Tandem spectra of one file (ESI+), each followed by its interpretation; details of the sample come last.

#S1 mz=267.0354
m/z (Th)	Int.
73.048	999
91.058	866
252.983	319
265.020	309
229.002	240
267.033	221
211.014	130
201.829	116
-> Likely iron adduct ion: FeC8H19O4S+. This scan alone may not settle the call. Eluted at 918 s.

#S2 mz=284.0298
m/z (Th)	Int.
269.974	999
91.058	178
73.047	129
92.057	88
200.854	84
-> Likely inorganic or metal-containing ion. This scan alone may not settle the call. Eluted at 919 s.

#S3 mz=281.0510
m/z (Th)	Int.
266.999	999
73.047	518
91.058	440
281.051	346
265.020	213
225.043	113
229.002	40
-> Likely siloxane background ion. Eluted at 920 s.

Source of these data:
Source given for the study: environmental samples
Instrument: Q Exactive
Study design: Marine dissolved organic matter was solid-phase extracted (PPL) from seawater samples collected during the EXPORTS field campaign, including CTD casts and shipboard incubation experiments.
Method: LC-MS/MS positive mode, Q Exactive
Setting: CTD cast seawater
Material: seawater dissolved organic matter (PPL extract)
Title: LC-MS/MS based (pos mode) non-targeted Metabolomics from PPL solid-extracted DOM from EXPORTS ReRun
